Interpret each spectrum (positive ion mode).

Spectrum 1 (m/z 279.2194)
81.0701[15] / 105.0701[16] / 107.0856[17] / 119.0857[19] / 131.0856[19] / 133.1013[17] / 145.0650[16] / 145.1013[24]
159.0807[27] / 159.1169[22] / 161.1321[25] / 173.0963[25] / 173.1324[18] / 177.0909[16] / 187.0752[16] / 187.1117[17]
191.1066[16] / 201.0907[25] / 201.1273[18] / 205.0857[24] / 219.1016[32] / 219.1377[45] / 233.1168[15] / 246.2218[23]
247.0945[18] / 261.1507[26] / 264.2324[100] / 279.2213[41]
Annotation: Not annotated. tR 6.2 min.

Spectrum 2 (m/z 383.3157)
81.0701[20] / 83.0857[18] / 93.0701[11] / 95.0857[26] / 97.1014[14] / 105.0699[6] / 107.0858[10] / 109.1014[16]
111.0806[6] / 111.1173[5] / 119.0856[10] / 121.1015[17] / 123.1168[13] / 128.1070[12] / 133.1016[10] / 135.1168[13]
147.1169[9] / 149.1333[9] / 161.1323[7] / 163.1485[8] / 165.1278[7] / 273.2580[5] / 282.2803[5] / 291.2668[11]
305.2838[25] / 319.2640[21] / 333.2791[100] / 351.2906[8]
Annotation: Likely formula C23H42O4 ([M+H]+, ion C23H43O4+). tR 11.4 min.
Peaks: 351.2906 = C22H39O3+; 333.2791 = C22H37O2+; 319.2640 = C21H35O2+; 305.2838 = C21H37O+; 273.2580 = C20H33+; 165.1278 = C11H17O+; 163.1485 = C12H19+; 161.1323 = C12H17+; 149.1333 = C11H17+; 147.1169 = C11H15+; 135.1168 = C10H15+; 133.1016 = C10H13+; 123.1168 = C9H15+; 121.1015 = C9H13+; 119.0856 = C9H11+; 111.1173 = C8H15+; 111.0806 = C7H11O+; 109.1014 = C8H13+; 107.0858 = C8H11+; 105.0699 = C8H9+; 97.1014 = C7H13+; 95.0857 = C7H11+; 93.0701 = C7H9+; 83.0857 = C6H11+; 81.0701 = C6H9+

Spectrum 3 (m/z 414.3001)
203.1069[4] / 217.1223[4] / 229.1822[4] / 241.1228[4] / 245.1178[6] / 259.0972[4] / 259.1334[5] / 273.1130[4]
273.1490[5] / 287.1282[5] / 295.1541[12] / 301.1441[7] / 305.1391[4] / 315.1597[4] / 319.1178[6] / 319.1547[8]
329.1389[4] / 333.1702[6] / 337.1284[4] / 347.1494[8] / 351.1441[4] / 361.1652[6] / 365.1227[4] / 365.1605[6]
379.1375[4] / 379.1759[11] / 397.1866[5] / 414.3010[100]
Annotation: No confident match or formula. tR 6.8 min.

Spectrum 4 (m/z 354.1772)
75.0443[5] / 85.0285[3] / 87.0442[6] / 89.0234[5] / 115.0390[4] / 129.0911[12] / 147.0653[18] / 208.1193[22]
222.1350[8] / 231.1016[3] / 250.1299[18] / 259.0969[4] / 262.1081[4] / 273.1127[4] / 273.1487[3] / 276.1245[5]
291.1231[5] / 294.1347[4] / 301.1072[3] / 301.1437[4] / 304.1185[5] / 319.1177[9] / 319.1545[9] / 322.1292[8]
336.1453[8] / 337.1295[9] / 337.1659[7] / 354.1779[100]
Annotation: Mass differences fit C5H8O4 to 222.1350, C6H10O4 to 208.1193. Low-mass fragments fit 147.0653 C6H11O4+, 129.0911 C7H13O2+, 115.0390 C5H7O3+, 89.0234 C3H5O3+, 87.0442 C4H7O2+, 85.0285 C4H5O2+, 75.0443 C3H7O2+. tR 5.1 min.

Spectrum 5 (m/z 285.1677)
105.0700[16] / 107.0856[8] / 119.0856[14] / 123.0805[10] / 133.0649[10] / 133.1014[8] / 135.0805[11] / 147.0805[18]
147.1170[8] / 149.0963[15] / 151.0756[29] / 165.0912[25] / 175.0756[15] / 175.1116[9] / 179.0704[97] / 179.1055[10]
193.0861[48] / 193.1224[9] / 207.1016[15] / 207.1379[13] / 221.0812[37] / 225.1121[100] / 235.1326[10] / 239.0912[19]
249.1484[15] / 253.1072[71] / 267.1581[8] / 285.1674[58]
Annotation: Low-mass fragments fit 147.1170 C11H15+, 133.1014 C10H13+, 119.0856 C9H11+, 107.0856 C8H11+, 105.0700 C8H9+. tR 8.2 min.

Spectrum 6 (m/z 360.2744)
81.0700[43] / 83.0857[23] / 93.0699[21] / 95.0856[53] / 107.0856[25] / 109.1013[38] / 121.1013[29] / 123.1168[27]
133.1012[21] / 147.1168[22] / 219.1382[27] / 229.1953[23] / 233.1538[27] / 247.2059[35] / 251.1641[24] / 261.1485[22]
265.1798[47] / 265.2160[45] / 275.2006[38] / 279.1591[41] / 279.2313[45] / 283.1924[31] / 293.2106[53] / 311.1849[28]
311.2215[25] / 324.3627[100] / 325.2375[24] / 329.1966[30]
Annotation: Likely formula C19H34O5 ([M+NH4]+, ion C19H38NO5+). A better scan would help confirm this. tR 10.2 min.
Peaks: 325.2375 = C19H33O4+; 311.2215 = C18H31O4+; 293.2106 = C18H29O3+; 279.2313 = C18H31O2+; 275.2006 = C18H27O2+; 265.2160 = C17H29O2+; 265.1798 = C16H25O3+; 247.2059 = C17H27O+; 229.1953 = C17H25+; 147.1168 = C11H15+; 133.1012 = C10H13+; 123.1168 = C9H15+; 121.1013 = C9H13+; 109.1013 = C8H13+; 107.0856 = C8H11+; 95.0856 = C7H11+; 93.0699 = C7H9+; 83.0857 = C6H11+; 81.0700 = C6H9+

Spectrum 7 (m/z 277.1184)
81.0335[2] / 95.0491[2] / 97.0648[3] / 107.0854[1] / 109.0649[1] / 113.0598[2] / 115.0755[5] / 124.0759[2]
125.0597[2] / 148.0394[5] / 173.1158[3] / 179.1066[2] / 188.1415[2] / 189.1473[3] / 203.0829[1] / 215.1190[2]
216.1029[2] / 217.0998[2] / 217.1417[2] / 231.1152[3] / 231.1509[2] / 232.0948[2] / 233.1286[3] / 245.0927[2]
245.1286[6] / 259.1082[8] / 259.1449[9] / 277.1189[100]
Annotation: The ion is C14H17N2O4+. tR 3.0 min.
Peaks: 277.1189 = precursor; 259.1082 = C14H15N2O3+; 245.0927 = C13H13N2O3+; 233.1286 = C13H17N2O2+; 216.1029 = C13H14NO2+; 215.1190 = C13H15N2O+; 179.1066 = C11H15O2+; 148.0394 = C8H6NO2+; 125.0597 = C7H9O2+; 124.0759 = C7H10NO+; 115.0755 = C6H11O2+; 113.0598 = C6H9O2+; 109.0649 = C7H9O+; 107.0854 = C8H11+; 97.0648 = C6H9O+; 95.0491 = C6H7O+; 81.0335 = C5H5O+

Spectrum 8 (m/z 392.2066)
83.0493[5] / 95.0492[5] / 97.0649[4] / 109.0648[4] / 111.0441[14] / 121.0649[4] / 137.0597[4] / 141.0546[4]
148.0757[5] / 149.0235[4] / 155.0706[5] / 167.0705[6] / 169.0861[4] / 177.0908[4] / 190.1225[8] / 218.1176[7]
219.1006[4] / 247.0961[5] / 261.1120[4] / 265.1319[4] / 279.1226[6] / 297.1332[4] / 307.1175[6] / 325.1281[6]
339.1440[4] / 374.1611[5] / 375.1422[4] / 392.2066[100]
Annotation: Formula candidates: C21H30NO6+ (score 0.61, explains 81%). If C21H30NO6+: main product ions: 307.1175 C16H19O6+, 297.1332 C15H21O6+, 279.1226 C15H19O5+, 261.1120 C15H17O4+, 247.0961 C14H15O4+, 218.1176 C13H16NO2+, 190.1225 C12H16NO+, 177.0908 C11H13O2+, 169.0861 C9H13O3+, 167.0705 C9H11O3+, 155.0706 C8H11O3+, 149.0235 C8H5O3+, 141.0546 C7H9O3+, 137.0597 C8H9O2+, 121.0649 C8H9O+, 111.0441 C6H7O2+, 109.0648 C7H9O+, 97.0649 C6H9O+, 95.0492 C6H7O+, 83.0493 C5H7O+. tR 5.4 min.

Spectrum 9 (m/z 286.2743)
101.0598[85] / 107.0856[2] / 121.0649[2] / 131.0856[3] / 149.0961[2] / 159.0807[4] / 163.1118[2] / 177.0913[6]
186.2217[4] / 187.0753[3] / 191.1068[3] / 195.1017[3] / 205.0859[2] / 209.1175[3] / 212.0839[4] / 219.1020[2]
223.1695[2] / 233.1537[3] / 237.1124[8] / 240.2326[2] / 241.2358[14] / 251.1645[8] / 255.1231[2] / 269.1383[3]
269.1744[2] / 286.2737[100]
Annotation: The ion is C17H36NO2+. A better scan would help confirm this. tR 8.4 min.
Peaks: 286.2737 = precursor; 186.2217 = C12H28N+; 101.0598 = C5H9O2+

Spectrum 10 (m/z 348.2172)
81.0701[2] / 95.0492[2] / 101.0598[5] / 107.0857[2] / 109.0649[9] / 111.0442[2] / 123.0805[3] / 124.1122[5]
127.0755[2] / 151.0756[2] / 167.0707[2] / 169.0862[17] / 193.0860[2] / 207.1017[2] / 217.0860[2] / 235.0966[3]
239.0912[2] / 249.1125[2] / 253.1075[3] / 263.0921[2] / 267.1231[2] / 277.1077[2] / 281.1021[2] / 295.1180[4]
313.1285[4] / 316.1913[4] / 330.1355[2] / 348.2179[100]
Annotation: Best ion formula, uncertain: C20H30NO4+. tR 4.0 min.
Peaks: 348.2179 = precursor; 316.1913 = C19H26NO3+; 249.1125 = C14H17O4+; 235.0966 = C13H15O4+; 217.0860 = C13H13O3+; 207.1017 = C12H15O3+; 193.0860 = C11H13O3+; 169.0862 = C9H13O3+; 167.0707 = C9H11O3+; 151.0756 = C9H11O2+; 127.0755 = C7H11O2+; 124.1122 = C8H14N+; 123.0805 = C8H11O+; 111.0442 = C6H7O2+; 109.0649 = C7H9O+; 107.0857 = C8H11+; 101.0598 = C5H9O2+; 95.0492 = C6H7O+; 81.0701 = C6H9+

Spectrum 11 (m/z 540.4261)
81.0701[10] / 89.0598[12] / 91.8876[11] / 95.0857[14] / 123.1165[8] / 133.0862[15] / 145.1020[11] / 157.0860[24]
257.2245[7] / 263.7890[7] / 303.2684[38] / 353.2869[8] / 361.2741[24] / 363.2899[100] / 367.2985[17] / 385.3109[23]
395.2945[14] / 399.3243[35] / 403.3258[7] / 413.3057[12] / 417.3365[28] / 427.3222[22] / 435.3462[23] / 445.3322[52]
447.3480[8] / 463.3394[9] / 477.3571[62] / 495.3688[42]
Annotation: Likely formula C31H54O6 ([M+NH4]+, ion C31H58NO6+). tR 12.0 min.
Peaks: 495.3688 = C29H51O6+; 477.3571 = C29H49O5+; 447.3480 = C28H47O4+; 445.3322 = C28H45O4+; 435.3462 = C27H47O4+; 427.3222 = C28H43O3+; 363.2899 = C23H39O3+; 303.2684 = C21H35O+; 157.0860 = C8H13O3+; 145.1020 = C11H13+; 123.1165 = C9H15+; 95.0857 = C7H11+; 81.0701 = C6H9+

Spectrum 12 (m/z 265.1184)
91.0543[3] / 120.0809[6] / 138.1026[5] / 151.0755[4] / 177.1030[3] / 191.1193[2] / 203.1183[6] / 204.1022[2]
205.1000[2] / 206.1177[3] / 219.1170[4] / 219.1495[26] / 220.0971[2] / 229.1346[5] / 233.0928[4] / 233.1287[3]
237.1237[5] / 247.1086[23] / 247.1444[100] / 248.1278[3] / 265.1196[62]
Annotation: The ion is C13H17N2O4+. tR 3.0 min.

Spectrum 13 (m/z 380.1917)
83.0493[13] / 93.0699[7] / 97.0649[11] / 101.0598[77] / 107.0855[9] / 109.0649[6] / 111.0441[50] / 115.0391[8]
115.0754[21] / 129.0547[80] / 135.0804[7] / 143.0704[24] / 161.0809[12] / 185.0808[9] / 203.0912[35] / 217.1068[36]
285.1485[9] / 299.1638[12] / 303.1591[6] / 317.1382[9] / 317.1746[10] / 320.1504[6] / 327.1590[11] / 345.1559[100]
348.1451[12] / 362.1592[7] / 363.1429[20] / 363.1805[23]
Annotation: Likely formula C16H26O9 ([M+NH4]+, ion C16H30NO9+). tR 6.9 min.
Peaks: 217.1068 = C10H17O5+; 203.0912 = C9H15O5+; 185.0808 = C9H13O4+; 161.0809 = C7H13O4+; 143.0704 = C7H11O3+; 135.0804 = C9H11O+; 129.0547 = C6H9O3+; 115.0754 = C6H11O2+; 115.0391 = C5H7O3+; 111.0441 = C6H7O2+; 109.0649 = C7H9O+; 107.0855 = C8H11+; 101.0598 = C5H9O2+; 97.0649 = C6H9O+; 93.0699 = C7H9+; 83.0493 = C5H7O+

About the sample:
MS platform: Q Exactive
Study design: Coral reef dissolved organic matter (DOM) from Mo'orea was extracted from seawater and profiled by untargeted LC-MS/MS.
Method: Q Exactive LC-MS/MS, PPL extract
Run type: standard
Study: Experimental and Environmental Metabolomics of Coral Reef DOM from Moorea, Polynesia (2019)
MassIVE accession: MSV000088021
